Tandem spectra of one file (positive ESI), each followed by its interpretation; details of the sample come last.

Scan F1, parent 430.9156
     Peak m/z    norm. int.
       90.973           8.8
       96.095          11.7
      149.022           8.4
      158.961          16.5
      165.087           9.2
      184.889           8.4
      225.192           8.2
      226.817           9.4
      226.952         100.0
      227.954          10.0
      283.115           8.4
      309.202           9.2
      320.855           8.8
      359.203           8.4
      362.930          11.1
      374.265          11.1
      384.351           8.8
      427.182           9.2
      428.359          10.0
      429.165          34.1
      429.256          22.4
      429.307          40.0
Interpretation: Likely inorganic or metal-containing ion. This scan alone may not settle the call. Estimated probability 0.72. RT 669 s.

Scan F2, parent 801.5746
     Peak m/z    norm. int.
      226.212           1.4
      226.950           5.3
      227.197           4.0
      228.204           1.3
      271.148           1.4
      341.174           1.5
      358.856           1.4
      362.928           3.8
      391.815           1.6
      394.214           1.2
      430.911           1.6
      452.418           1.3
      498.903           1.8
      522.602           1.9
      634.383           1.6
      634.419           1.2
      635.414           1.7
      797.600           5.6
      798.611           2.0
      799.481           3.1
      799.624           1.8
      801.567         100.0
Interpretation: Tentative composition C42H82NaO12+. This ion alone may not settle the call. RT 670 s.

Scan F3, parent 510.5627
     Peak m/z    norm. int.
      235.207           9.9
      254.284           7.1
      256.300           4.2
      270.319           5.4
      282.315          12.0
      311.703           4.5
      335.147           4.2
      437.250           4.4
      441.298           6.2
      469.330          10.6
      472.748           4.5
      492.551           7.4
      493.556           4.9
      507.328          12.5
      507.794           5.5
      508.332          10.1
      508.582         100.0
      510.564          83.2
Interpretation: Tentative composition C34H72NO+. This scan alone may not settle the call. RT 680 s.

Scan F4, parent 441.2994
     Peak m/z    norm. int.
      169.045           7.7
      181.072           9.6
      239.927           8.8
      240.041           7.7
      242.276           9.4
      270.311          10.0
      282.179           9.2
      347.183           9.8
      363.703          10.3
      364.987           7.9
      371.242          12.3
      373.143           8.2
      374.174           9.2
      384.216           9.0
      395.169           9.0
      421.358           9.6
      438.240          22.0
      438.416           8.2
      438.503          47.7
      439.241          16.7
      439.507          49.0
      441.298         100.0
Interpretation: Tentative composition C26H42NaO4+. This scan alone may not settle the call. Some main peaks are unassigned, so the spectrum may be mixed. RT 680 s.

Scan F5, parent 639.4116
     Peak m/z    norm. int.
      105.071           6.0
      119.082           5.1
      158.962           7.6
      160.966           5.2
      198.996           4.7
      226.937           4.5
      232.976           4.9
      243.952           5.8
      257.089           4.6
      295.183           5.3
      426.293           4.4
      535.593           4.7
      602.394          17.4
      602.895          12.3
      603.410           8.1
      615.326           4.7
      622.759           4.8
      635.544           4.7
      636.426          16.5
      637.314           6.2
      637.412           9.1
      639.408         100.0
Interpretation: Tentative composition C33H60NaO10+. This scan alone may not settle the call. RT 687 s.

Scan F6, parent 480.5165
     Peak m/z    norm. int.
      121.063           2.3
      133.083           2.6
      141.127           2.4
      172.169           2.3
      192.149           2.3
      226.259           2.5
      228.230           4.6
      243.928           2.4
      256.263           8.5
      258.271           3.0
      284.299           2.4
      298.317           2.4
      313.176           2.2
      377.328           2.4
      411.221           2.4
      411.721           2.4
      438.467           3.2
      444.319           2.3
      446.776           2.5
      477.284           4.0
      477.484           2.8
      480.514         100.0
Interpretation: Tentative composition C32H66NO+. This scan alone may not settle the call. RT 694 s.

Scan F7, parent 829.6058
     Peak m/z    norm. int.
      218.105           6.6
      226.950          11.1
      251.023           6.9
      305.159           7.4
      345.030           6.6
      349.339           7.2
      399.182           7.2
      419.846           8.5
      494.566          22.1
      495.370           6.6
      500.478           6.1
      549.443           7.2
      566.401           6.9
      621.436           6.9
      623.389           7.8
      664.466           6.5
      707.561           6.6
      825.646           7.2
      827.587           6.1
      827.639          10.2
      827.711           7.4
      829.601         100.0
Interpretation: Tentative composition C44H86NaO12+. This ion alone may not settle the call. RT 706 s.

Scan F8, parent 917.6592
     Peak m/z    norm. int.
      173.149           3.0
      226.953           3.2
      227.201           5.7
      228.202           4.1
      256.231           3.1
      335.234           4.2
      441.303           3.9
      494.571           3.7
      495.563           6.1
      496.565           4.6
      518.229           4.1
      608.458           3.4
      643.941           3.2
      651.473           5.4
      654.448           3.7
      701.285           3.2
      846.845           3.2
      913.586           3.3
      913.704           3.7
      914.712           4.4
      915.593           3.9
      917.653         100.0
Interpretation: Composition C48H94NaO14+; not identified further. This ion alone may not settle the call. RT 706 s.

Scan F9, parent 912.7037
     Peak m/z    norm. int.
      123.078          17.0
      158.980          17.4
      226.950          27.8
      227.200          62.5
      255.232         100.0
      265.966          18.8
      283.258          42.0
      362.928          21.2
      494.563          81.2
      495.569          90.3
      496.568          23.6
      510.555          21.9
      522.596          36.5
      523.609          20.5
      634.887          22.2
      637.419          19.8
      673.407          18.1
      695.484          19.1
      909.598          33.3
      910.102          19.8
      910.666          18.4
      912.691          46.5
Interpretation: Tentative composition C48H98NO14+. This scan alone may not settle the call. RT 709 s.

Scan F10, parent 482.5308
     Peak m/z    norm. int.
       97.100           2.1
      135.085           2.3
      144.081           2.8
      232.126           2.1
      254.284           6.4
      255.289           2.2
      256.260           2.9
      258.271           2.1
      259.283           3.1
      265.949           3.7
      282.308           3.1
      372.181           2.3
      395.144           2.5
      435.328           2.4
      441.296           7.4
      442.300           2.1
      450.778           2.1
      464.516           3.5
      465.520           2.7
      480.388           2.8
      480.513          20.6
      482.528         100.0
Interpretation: Likely inorganic or metal-containing ion. This scan alone may not settle the call. Estimated probability 0.67. RT 710 s.

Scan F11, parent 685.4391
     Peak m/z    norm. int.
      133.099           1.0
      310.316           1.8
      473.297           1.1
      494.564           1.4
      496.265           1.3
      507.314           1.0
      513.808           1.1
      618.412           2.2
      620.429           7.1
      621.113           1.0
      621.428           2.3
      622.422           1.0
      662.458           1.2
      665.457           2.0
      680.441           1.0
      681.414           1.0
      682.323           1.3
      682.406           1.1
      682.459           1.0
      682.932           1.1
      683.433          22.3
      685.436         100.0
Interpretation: Composition C42H63NaO4P+; not identified further. This ion alone may not settle the call. RT 711 s.

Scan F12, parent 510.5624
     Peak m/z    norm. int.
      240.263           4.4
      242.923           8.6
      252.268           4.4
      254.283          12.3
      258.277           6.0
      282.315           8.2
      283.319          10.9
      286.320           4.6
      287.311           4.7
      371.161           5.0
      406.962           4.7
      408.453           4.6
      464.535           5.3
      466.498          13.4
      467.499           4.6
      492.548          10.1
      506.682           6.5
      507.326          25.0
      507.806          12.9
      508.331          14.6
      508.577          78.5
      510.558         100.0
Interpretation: Composition C34H72NO+; not identified further. This scan alone may not settle the call. RT 712 s.

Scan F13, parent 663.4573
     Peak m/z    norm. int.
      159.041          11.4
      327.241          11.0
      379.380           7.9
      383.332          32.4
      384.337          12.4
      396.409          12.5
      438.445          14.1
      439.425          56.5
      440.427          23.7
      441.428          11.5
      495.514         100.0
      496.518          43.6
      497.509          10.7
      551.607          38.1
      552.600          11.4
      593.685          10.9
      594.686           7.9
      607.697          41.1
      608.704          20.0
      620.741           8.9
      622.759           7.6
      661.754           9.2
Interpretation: Tentative composition C42H64O4P+. This scan alone may not settle the call. RT 714 s.

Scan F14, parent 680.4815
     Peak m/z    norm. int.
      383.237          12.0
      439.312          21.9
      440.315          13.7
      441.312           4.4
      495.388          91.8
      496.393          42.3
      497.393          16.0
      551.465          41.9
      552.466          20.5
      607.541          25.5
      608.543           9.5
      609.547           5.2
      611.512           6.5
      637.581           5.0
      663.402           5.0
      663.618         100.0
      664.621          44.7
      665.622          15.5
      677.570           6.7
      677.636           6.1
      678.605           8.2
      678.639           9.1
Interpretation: Tentative composition C42H67NO4P+. This scan alone may not settle the call. RT 716 s.

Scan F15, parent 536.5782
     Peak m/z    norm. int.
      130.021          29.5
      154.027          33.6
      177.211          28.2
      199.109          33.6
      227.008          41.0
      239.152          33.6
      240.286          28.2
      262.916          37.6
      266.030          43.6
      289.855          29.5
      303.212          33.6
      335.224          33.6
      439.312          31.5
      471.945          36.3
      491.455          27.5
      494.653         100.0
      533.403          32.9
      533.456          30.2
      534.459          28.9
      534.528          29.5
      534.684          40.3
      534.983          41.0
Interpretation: Tentative composition C36H74NO+. This scan alone may not settle the call. RT 719 s.

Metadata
Sample origin: Cyanobacteria
MS platform: maXis
Preparation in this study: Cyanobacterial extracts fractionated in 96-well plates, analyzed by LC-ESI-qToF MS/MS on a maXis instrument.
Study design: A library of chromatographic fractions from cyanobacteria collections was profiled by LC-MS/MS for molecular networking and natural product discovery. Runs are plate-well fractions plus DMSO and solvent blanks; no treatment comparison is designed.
Sample: method: LC-ESI-qToF MS/MS, maXis
Study: Cyanobacteria
